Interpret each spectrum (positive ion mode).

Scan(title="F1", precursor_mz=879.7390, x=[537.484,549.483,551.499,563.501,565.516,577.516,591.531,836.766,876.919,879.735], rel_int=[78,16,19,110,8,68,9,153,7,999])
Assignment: Ion formula probably C55H100NaO6+. This spectrum alone may not be enough to confirm it. tR 629 s.

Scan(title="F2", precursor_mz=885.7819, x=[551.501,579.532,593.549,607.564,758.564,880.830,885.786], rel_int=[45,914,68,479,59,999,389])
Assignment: The ion is C55H106NaO6+. Class: Glycerolipids. tR 664 s.

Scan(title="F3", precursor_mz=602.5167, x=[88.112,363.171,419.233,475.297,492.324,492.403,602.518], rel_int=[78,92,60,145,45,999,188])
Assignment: By mass alone: 88.112 C5H14N+. Tentative formulas, best first: C38H68NO4+ (44% of fragment height). tR 693 s.

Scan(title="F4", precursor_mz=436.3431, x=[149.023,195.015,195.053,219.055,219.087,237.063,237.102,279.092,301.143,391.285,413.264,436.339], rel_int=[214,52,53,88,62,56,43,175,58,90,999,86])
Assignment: Ion formula probably C26H46NO4+. A better scan would help confirm this. Much of the strong signal is not assigned to this ion. tR 671 s.

Scan(title="F5", precursor_mz=680.6310, x=[163.111,165.092,369.350,383.366,429.371,663.450,680.632], rel_int=[65,268,172,910,999,76,215], annotation=["C11H15O+","C10H13O2+","C27H45+","C28H47+","C29H49O2+","","C46H82NO2+ precursor"])
Assignment: Likely formula C46H78O2 ([M+NH4]+, ion C46H82NO2+). Class: Steroids and steroid derivatives. tR 654 s.
Chance of each structure for C46H78O2 [M+NH4]+: CCCCCCC=CC=CCCCCCCCC(=O)OC1CCC2(C)C(=CCC3C2CCC2(C)C(C(C)CCC(C)C(C)C)CCC32)C1: 0.27 | CCCCCC=CCC=CCCCCCCCC(=O)OC1CCC2(C)C(=CCC3C2CCC2(C)C(C(C)CCCCC(C)C)CCC32)C1: 0.04 | CCC=CCC=CCCCCCCCCCC(=O)OC1CCC2(C)C(=CCC3C2CCC2(C)C(C(C)CCC(CC)C(C)C)CCC32)C1: 0.03 | not listed: 0.66

Scan(title="F6", precursor_mz=758.5697, x=[184.072,369.352,397.381,478.384,492.404,579.531,666.610,694.649,758.568], rel_int=[217,999,196,67,48,190,109,115,600], annotation=["C5H15NO4P+","C27H45+","C29H49+","","C30H54NO4+","C37H71O4+ loss of C5H10NO4P","","","C42H81NO8P+ precursor"])
Assignment: Ion formula probably C42H81NO8P+. tR 663 s.

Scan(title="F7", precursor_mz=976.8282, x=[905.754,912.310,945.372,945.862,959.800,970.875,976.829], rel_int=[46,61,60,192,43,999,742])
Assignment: Ion formula probably C63H110NO6+. Much of the strong signal is not assigned to this ion. tR 633 s.

Scan(title="F8", precursor_mz=941.8341, x=[59.063,577.517,601.517,603.533,623.500,625.517,627.535,651.533,907.776,924.798,932.767,932.859,941.822], rel_int=[149,132,49,363,77,167,98,78,112,999,96,321,714], annotation=["","","","","C36H67N2O6+","","C41H71O4+","C38H71N2O6+","","C59H106NO6+ loss of NH3","","","C59H109N2O6+ precursor"])
Assignment: Ion formula probably C59H109N2O6+. Another ion of the same compound would help confirm this. tR 627 s.

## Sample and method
Run type: pooled QC
Study: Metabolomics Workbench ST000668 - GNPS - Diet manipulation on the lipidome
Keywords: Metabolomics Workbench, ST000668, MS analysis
